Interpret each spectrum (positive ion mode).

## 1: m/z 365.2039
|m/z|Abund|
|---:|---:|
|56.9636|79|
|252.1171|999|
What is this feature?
Tentative composition C17H30N2NaO5+. Another ion of the same compound would help confirm this. tR 1431 s.

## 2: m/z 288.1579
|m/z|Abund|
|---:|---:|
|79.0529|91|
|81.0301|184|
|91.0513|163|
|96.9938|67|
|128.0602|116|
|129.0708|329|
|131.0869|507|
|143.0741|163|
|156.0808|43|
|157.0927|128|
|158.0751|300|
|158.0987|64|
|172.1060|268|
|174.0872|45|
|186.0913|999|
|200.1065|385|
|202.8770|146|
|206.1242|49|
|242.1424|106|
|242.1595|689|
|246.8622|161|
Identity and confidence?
Low-mass fragments fit 131.0869 C10H11+. No confident formula. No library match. tR 1446 s.

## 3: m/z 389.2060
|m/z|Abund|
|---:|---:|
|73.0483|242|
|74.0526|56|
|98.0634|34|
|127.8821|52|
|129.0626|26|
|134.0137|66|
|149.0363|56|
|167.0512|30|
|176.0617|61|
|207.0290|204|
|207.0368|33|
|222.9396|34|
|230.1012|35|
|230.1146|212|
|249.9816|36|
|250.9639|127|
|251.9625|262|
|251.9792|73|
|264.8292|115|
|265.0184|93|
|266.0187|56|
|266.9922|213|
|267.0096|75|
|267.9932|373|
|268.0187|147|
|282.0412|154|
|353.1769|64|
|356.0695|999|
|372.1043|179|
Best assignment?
Tentative composition C21H29N2O5+. Some main peaks are unassigned, so the spectrum may be mixed. tR 1450 s.

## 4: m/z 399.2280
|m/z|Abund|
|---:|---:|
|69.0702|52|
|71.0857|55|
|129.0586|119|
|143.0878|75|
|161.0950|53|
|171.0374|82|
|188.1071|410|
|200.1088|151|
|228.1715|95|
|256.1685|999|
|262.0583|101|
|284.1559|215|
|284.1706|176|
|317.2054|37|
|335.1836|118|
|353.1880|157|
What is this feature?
Precursor loses C2H6O to 353.1880. Low-mass fragments fit 71.0857 C5H11+, 69.0702 C5H9+. No confident formula. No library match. tR 1450 s.

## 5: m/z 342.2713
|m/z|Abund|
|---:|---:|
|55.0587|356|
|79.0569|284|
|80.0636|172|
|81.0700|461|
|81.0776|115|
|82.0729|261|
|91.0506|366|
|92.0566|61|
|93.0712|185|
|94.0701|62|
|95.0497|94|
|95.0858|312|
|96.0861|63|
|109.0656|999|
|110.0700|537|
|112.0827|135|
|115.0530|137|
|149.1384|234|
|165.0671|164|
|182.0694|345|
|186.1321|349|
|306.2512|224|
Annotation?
Tentative composition C20H37O4+. The selected precursor is its M+1 isotope peak. tR 1455 s.

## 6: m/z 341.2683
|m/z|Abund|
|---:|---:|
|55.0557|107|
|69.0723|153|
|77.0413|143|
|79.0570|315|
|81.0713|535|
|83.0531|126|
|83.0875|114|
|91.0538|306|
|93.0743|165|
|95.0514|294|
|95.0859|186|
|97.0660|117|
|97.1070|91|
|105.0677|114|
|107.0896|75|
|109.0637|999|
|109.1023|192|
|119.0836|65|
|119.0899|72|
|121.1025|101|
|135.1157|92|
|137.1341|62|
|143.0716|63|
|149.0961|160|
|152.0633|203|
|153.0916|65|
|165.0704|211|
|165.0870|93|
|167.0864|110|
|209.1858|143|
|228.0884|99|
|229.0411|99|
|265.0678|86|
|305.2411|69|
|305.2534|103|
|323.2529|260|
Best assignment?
Tentative composition C20H37O4+. tR 1456 s.

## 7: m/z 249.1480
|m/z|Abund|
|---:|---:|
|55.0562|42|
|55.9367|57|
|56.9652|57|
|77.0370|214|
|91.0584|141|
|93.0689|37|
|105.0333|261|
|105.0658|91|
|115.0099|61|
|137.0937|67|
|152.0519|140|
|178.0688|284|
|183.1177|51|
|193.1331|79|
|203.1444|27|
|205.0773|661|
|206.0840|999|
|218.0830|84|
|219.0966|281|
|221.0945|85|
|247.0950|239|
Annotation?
Likely formula C15H20O3 ([M+H]+, ion C15H21O3+). Some main peaks are unassigned, so the spectrum may be mixed. tR 1467 s.

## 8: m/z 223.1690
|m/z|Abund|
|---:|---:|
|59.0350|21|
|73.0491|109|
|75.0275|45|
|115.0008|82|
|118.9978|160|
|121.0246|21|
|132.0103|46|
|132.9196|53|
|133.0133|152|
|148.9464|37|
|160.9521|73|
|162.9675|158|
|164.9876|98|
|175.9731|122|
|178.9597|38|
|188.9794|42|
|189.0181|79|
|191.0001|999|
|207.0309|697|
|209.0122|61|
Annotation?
Tentative composition C14H23O2+. The call may need more than this one scan. Some main peaks are unassigned, so the spectrum may be mixed. tR 1479 s.

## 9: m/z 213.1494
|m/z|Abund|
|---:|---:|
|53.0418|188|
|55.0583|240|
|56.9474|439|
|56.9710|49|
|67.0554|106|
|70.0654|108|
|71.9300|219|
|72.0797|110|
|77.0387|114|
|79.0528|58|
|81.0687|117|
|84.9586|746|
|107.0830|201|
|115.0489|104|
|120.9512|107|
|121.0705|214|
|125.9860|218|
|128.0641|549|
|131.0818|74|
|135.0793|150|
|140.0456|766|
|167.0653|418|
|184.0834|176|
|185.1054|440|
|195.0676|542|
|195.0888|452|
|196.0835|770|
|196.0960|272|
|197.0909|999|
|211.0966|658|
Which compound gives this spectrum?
Low-mass fragments fit 67.0554 C5H7+. No confident formula. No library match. tR 1482 s.

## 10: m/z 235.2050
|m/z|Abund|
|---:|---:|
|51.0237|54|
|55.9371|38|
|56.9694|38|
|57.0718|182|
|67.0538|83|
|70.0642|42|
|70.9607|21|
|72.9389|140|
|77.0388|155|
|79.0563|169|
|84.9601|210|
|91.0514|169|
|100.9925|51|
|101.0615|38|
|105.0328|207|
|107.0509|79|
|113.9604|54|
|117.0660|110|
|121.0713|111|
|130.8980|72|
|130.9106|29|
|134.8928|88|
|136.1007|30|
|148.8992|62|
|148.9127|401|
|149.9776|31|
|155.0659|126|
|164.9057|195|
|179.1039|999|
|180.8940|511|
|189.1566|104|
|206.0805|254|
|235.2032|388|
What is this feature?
Low-mass fragments fit 77.0388 C6H5+, 67.0538 C5H7+, 51.0237 C4H3+. No confident formula. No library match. tR 1482 s.

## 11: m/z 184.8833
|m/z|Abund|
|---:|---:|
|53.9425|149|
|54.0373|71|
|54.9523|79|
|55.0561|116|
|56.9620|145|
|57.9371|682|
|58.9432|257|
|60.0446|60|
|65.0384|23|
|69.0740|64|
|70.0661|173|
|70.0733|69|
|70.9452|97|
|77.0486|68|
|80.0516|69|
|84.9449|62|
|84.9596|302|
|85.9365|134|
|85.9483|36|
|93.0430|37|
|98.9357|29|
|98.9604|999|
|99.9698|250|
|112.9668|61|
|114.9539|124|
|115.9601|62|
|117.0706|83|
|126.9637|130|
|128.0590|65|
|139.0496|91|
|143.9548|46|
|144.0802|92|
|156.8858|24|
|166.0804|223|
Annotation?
Likely inorganic or metal-containing ion. tR 1483 s.

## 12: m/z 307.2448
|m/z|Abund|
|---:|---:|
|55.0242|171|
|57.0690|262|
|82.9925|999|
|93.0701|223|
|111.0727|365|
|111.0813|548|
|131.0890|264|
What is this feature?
Low-mass fragments fit 93.0701 C7H9+, 57.0690 C4H9+. No confident formula. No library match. tR 1487 s.

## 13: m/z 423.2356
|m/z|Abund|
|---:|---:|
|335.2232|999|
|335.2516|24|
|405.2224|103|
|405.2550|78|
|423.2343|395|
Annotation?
Tentative composition C21H36NaO7+. tR 1489 s.
Assigned peaks: m/z 335.2232 C20H31O4+; m/z 423.2343 C21H36NaO7+ precursor

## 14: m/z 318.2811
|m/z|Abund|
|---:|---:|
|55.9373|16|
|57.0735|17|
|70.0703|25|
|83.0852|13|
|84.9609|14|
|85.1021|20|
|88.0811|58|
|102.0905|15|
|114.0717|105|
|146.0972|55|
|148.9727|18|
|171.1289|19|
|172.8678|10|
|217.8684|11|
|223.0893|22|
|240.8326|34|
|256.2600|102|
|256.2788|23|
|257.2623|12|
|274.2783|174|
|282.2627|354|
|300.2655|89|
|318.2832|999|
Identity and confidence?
Low-mass fragments fit 146.0972 C10H12N+, 85.1021 C6H13+. No confident formula. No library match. tR 1490 s.

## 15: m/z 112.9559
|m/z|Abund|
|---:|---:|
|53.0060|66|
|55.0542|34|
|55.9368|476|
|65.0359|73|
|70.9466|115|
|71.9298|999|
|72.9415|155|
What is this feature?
Likely inorganic or metal-containing ion. tR 1497 s.

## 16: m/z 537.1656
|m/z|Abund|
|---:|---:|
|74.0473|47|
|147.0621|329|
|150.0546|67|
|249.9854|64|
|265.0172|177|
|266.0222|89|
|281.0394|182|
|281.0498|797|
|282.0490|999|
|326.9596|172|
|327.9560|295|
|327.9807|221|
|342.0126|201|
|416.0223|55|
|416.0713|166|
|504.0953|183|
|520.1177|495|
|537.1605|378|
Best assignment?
Likely siloxane background ion. tR 1498 s.

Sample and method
Source given for the study: vinegar
Instrument: Agilent 5977B,  TripleTOF5600
Material: commercial vinegar
Title: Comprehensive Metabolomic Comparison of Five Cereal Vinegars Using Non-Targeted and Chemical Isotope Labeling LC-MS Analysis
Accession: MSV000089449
